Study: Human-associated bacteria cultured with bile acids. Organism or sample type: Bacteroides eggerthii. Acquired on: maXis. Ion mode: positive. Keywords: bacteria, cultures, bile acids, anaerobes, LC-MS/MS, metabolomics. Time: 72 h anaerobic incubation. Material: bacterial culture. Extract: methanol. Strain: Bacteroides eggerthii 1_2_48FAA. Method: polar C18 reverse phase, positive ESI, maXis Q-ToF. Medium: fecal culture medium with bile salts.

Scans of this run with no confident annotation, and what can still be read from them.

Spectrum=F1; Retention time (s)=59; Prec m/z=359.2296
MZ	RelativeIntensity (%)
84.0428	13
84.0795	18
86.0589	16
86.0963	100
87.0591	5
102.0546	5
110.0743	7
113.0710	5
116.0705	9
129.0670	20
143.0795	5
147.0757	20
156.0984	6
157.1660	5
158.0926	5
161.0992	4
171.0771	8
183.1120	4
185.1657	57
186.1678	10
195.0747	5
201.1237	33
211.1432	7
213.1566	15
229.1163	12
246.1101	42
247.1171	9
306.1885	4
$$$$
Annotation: Ion formula probably C16H31N4O5+.
Annotated peaks: 86.0963 C5H12N+; 102.0546 C4H8NO2+; 113.0710 C5H9N2O+; 116.0705 C5H10NO2+; 147.0757 C5H11N2O3+; 158.0926 C6H12N3O2+; 171.0771 C7H11N2O3+; 183.1120 C9H15N2O2+; 185.1657 C10H21N2O+; 201.1237 C9H17N2O3+; 211.1432 C11H19N2O2+
Possible structures for C16H30N4O5 [M+H]+ (probability): Leu-Val-Gln, CC(C)CC(N)C(=O)NC(C(=O)NC(CCC(N)=O)C(=O)O)C(C)C 22%; Val-Ile-Gln, CCC(C)C(NC(=O)C(N)C(C)C)C(=O)NC(CCC(N)=O)C(=O)O 6%; Ile-Val-Gln, CCC(C)C(N)C(=O)NC(C(=O)NC(CCC(N)=O)C(=O)O)C(C)C 5%; Val-Leu-Gln, CC(C)CC(NC(=O)C(N)C(C)C)C(=O)NC(CCC(N)=O)C(=O)O 3%; not listed 64%

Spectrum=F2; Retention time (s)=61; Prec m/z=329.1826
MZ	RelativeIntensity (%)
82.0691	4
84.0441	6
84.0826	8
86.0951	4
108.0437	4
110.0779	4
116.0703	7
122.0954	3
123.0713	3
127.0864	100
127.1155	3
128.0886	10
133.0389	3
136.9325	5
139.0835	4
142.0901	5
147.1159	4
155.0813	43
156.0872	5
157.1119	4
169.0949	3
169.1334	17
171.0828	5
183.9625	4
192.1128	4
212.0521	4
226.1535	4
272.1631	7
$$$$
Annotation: Likely formula C14H24N4O5 ([M+H]+, ion C14H25N4O5+).
Annotated peaks: 84.0441 C4H6NO+; 116.0703 C5H10NO2+; 127.0864 C6H11N2O+; 155.0813 C7H11N2O2+; 169.1334 C9H17N2O+; 226.1535 C11H20N3O2+

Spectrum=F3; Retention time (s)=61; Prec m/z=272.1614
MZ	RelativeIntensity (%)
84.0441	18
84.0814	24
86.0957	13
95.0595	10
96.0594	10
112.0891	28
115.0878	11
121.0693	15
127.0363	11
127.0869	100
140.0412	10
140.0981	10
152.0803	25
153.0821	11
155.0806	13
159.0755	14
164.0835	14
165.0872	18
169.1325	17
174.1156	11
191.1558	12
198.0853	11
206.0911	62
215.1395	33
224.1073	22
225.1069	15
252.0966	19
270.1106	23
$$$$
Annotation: Ion formula C12H22N3O4+; adduct and structure open. A better scan would help confirm this.
Annotated peaks: 84.0441 C4H6NO+; 84.0814 C5H10N+; 86.0957 C5H12N+; 95.0595 C5H7N2+; 127.0869 C6H11N2O+; 155.0806 C7H11N2O2+; 159.0755 C6H11N2O3+; 164.0835 C10H12O2+•; 165.0872 C5H13N2O4+; 169.1325 C9H17N2O+; 174.1156 C11H14N2+•; 206.0911 C10H12N3O2+; 215.1395 C10H19N2O3+
Possible structures for C12H21N3O4 [M+H]+ (probability): Gly-Pro-Val, CC(C)C(NC(=O)C1CCCN1C(=O)CN)C(=O)O 18%; not listed 82%

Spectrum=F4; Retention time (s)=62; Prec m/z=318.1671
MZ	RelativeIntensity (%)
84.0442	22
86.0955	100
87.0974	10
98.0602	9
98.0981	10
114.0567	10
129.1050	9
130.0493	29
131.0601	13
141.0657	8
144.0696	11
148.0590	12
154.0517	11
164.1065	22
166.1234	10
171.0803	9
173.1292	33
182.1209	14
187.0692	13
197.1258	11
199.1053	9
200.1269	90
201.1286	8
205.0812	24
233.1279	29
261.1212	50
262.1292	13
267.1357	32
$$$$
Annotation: Ion formula probably C13H24N3O6+. A better scan would help confirm this.
Annotated peaks: 84.0442 C4H6NO+; 86.0955 C5H12N+; 98.0602 C5H8NO+; 130.0493 C5H8NO3+; 131.0601 C8H7N2+; 141.0657 C6H9N2O2+; 154.0517 C10H6N2+•; 164.1065 C10H14NO+; 166.1234 C10H16NO+; 171.0803 C12H11O+; 173.1292 C8H17N2O2+; 200.1269 C10H18NO3+; 205.0812 C7H13N2O5+; 262.1292 C11H20NO6+
Possible structures for C13H23N3O6 [M+H]+ (probability): Leu-Gly-Glu, CC(C)CC(N)C(=O)NCC(=O)NC(CCC(=O)O)C(=O)O 15%; Gly-Leu-Glu, CC(C)CC(NC(=O)CN)C(=O)NC(CCC(=O)O)C(=O)O 11%; Leu-Glu-Gly, CC(C)CC(N)C(=O)NC(CCC(=O)O)C(=O)NCC(=O)O 5%; Gly-Glu-Leu, CC(C)CC(NC(=O)C(CCC(=O)O)NC(=O)CN)C(=O)O 4%; Ile-Gly-Glu, CCC(C)C(N)C(=O)NCC(=O)NC(CCC(=O)O)C(=O)O 4%; not listed 61%

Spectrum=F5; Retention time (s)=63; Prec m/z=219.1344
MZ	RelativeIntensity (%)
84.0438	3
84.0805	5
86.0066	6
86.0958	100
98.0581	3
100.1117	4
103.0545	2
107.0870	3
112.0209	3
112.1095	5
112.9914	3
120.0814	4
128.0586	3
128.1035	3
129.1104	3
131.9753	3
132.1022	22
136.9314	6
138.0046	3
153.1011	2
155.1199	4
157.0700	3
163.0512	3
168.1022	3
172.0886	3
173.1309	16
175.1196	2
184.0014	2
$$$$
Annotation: Likely formula C9H18N2O4 ([M+H]+, ion C9H19N2O4+).
Annotated peaks: 84.0805 C5H10N+; 86.0958 C5H12N+; 132.1022 C6H14NO2+
Possible structures for C9H18N2O4 [M+H]+ (probability): Serylleucine, CC(C)CC(NC(=O)C(N)CO)C(=O)O 15%; CC(C)CC(NC(=O)C(O)CN)C(=O)O 4%; Ser-Ile, CCC(C)C(NC(=O)C(N)CO)C(=O)O 3%; not listed 78%

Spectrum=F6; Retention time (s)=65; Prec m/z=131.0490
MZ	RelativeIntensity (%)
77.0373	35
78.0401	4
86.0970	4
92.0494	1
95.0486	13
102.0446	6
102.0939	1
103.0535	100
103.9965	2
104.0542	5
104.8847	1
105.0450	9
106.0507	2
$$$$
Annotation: Ion formula C9H7O+; adduct and structure open. A better scan would help confirm this.
Annotated peaks: 103.0535 C8H7+

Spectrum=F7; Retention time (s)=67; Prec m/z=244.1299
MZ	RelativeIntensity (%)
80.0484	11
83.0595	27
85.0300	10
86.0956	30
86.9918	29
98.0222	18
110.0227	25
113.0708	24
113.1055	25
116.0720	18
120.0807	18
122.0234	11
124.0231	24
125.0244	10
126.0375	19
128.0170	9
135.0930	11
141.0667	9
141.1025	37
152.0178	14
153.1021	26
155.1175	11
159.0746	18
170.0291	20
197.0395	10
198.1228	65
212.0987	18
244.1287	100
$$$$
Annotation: Ion formula probably C10H18N3O4+.

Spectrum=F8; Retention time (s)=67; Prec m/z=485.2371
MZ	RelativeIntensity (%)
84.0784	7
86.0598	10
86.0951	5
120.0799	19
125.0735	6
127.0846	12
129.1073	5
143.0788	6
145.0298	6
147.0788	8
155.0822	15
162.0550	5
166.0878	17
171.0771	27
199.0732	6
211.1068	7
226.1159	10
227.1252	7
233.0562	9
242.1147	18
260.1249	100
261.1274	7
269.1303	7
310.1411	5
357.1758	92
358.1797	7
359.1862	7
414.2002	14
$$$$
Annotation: Ion formula probably C20H33N6O8+. A better scan would help confirm this.
Annotated peaks: 86.0598 C4H8NO+; 120.0799 C8H10N+; 155.0822 C7H11N2O2+; 162.0550 C9H8NO2+; 171.0771 C7H11N2O3+; 199.0732 C9H7N6+; 211.1068 C10H15N2O3+; 227.1252 C8H15N6O2+; 260.1249 C10H18N3O5+; 357.1758 C15H25N4O6+; 359.1862 C10H27N6O8+

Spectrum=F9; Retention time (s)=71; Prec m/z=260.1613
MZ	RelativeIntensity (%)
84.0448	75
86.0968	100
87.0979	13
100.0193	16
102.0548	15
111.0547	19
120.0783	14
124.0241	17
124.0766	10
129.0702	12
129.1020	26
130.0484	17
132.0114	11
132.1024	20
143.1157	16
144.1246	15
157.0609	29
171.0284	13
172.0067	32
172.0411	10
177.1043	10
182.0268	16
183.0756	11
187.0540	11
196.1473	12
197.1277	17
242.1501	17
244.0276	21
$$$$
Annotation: Likely formula C11H21N3O4 ([M+H]+, ion C11H22N3O4+).
Annotated peaks: 84.0448 C4H6NO+; 86.0968 C5H12N+; 102.0548 C4H8NO2+; 111.0547 C5H7N2O+; 124.0766 C7H10NO+; 129.0702 C10H9+; 129.1020 C6H13N2O+; 132.1024 C6H14NO2+; 157.0609 C6H9N2O3+; 183.0756 C8H11N2O3+; 197.1277 C10H17N2O2+; 242.1501 C11H20N3O3+
Possible structures for C11H21N3O4 [M+H]+ (probability): Leucyl-Gamma-glutamate, CC(C)CC(N)C(=O)NC(=O)CCC(N)C(=O)O 14%; CC(C)CC(NC(=O)CCC(N)C(=O)O)C(N)=O (in silico) 9%; Gln-Leu, CC(C)CC(NC(=O)C(N)CCC(N)=O)C(=O)O 3%; not listed 74%

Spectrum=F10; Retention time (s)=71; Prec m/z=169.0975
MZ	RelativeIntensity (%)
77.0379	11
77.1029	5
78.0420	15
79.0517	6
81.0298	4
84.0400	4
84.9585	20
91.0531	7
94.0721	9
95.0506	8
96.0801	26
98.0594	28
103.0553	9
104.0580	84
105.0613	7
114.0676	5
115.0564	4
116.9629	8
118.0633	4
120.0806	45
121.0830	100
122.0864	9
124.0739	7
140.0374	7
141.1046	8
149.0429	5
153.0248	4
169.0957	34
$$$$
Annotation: Ion formula probably C8H13N2O2+.

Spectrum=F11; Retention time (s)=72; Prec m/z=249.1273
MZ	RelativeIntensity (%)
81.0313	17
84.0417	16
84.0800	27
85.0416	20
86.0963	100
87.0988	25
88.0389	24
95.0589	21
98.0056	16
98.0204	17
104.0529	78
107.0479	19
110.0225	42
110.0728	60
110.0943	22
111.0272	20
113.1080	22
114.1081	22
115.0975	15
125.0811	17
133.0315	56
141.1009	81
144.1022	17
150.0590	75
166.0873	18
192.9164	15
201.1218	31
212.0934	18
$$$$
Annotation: Ion formula probably C10H21N2O3S+.

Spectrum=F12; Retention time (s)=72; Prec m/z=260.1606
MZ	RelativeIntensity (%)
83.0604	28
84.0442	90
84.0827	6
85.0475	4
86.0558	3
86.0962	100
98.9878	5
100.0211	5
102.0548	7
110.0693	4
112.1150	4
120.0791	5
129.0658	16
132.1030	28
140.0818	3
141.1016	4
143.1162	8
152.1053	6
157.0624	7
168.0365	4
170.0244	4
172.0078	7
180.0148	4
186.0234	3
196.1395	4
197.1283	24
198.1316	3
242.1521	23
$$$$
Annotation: [M+H]+ of C11H21N3O4; a weak lead is Gln-Leu, CC(C)CC(NC(=O)C(N)CCC(N)=O)C(=O)O or something close to it. Class: Carboxylic acids and derivatives.
Annotated peaks: 83.0604 C4H7N2+; 84.0442 C4H6NO+; 86.0962 C5H12N+; 102.0548 C4H8NO2+; 129.0658 C5H9N2O2+; 141.1016 C7H13N2O+; 197.1283 C10H17N2O2+
Possible structures for C11H21N3O4 [M+H]+ (probability): Gln-Leu, CC(C)CC(NC(=O)C(N)CCC(N)=O)C(=O)O 52%; Gln-Ile, CCC(C)C(NC(=O)C(N)CCC(N)=O)C(=O)O 5%; not listed 43%

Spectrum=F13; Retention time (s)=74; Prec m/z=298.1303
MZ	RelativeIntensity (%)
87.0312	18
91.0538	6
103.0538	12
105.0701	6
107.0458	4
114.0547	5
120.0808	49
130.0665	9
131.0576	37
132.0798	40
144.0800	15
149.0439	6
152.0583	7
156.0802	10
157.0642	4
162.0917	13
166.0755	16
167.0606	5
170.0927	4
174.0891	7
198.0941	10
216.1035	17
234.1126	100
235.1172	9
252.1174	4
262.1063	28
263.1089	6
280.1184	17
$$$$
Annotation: Likely formula C14H19NO6 ([M+H]+, ion C14H20NO6+). Class: Carboxylic acids and derivatives.
Annotated peaks: 91.0538 C7H7+; 103.0538 C8H7+; 105.0701 C8H9+; 114.0547 C5H8NO2+; 120.0808 C8H10N+; 132.0798 C9H10N+; 144.0800 C10H10N+; 149.0439 C5H9O5+; 156.0802 C11H10N+; 157.0642 C11H9O+; 162.0917 C10H12NO+; 234.1126 C13H16NO3+; 262.1063 C14H16NO4+; 280.1184 C14H18NO5+
Possible structures for C14H19NO6 [M+H]+ (probability): O=C(O)C(Cc1ccccc1)NCC(=O)C(O)C(O)CO 11%; O=C(O)C(Cc1ccccc1)NCC1(O)OCC(O)C1O 9%; O=CC(NC(Cc1ccccc1)C(=O)O)C(O)C(O)CO (in silico) 5%; not listed 75%

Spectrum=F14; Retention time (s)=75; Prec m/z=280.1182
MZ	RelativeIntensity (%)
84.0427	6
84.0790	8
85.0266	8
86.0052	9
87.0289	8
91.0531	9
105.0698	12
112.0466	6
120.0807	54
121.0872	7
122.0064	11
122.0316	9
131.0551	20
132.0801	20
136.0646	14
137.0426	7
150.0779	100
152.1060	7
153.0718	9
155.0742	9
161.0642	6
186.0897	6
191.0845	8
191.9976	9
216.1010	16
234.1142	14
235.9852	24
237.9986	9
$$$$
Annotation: Likely formula C14H17NO5 ([M+H]+, ion C14H18NO5+). Much of the strong signal is not assigned to this ion.

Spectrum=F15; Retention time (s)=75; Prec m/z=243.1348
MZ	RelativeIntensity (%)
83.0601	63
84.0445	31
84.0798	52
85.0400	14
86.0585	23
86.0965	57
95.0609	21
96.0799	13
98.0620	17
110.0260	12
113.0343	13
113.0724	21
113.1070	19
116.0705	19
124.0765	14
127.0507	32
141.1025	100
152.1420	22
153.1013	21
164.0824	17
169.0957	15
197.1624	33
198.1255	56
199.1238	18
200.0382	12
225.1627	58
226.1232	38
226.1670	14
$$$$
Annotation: Likely formula C11H18N2O4 ([M+H]+, ion C11H19N2O4+). A better scan would help confirm this.
Annotated peaks: 83.0601 C4H7N2+; 84.0445 C4H6NO+; 84.0798 C5H10N+; 85.0400 C3H5N2O+; 86.0965 C5H12N+; 95.0609 C5H7N2+; 96.0799 C6H10N+; 113.0343 C4H5N2O2+; 113.1070 C6H13N2+; 116.0705 C5H10NO2+; 124.0765 C7H10NO+; 127.0507 C5H7N2O2+; 141.1025 C7H13N2O+; 153.1013 C8H13N2O+; 164.0824 C10H12O2+•

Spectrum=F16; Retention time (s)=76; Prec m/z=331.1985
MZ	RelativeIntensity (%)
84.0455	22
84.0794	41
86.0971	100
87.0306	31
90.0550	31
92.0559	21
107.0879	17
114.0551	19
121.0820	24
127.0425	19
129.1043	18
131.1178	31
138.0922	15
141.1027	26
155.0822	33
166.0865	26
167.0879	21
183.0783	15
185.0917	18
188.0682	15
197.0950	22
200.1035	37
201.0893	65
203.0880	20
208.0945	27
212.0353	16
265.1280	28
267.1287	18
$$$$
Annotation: Likely formula C14H26N4O5 ([M+H]+, ion C14H27N4O5+). A better scan would help confirm this.
Annotated peaks: 86.0971 C5H12N+; 90.0550 C3H8NO2+; 114.0551 C5H8NO2+; 127.0425 C9H5N+•; 131.1178 C6H15N2O+; 138.0922 C8H12NO+; 141.1027 C7H13N2O+; 155.0822 C7H11N2O2+; 166.0865 C9H12NO2+; 183.0783 C11H9N3+•; 185.0917 C8H13N2O3+; 197.0950 C12H11N3+•; 200.1035 C8H14N3O3+; 201.0893 C11H11N3O+•; 265.1280 C12H17N4O3+
Possible structures for C14H26N4O5 [M+H]+ (probability): Leu-Gln-Ala, CC(C)CC(N)C(=O)NC(CCC(N)=O)C(=O)NC(C)C(=O)O 5%; Ile-Gln-Ala, CCC(C)C(N)C(=O)NC(CCC(N)=O)C(=O)NC(C)C(=O)O 5%; not listed 90%

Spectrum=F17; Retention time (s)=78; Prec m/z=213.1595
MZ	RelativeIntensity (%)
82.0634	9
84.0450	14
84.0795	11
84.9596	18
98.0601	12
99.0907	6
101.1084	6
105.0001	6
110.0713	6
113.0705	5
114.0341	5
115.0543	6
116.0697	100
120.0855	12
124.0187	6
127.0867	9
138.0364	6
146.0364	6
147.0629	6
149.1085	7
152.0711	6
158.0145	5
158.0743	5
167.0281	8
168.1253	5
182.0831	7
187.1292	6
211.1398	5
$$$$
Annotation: Likely formula C11H20N2O2 ([M+H]+, ion C11H21N2O2+).
Annotated peaks: 84.0450 C4H6NO+; 98.0601 C5H8NO+; 99.0907 C5H11N2+; 113.0705 C5H9N2O+; 115.0543 C9H7+; 116.0697 C5H10NO2+; 127.0867 C6H11N2O+

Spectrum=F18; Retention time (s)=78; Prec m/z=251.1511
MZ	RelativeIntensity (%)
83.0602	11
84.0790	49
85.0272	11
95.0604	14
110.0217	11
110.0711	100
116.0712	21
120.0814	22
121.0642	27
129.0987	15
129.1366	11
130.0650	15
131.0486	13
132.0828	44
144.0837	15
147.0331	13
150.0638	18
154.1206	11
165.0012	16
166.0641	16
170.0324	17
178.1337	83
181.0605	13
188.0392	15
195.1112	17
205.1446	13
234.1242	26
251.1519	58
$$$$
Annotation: Likely formula C12H18N4O2 ([M+H]+, ion C12H19N4O2+). A better scan would help confirm this.
Annotated peaks: 83.0602 C4H7N2+; 95.0604 C5H7N2+; 110.0711 C5H8N3+; 116.0712 C5H10NO2+; 120.0814 C8H10N+; 121.0642 C8H9O+; 130.0650 C9H8N+; 131.0486 C9H7O+; 178.1337 C10H16N3+; 205.1446 C11H17N4+; 234.1242 C12H16N3O2+; 251.1519 C12H19N4O2+ (precursor)

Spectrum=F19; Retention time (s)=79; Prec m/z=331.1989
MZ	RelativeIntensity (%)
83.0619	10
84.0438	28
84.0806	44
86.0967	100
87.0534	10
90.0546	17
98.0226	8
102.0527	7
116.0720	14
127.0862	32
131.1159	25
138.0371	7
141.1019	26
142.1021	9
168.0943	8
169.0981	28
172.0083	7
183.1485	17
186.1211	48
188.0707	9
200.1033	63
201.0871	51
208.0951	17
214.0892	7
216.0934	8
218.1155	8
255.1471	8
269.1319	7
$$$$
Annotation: Likely formula C14H26N4O5 ([M+H]+, ion C14H27N4O5+). A better scan would help confirm this.
Annotated peaks: 84.0438 C4H6NO+; 84.0806 C5H10N+; 86.0967 C5H12N+; 90.0546 C3H8NO2+; 127.0862 C6H11N2O+; 141.1019 C7H13N2O+; 169.0981 C8H13N2O2+; 183.1485 C10H19N2O+; 188.0707 C11H10NO2+; 200.1033 C8H14N3O3+; 201.0871 C8H13N2O4+
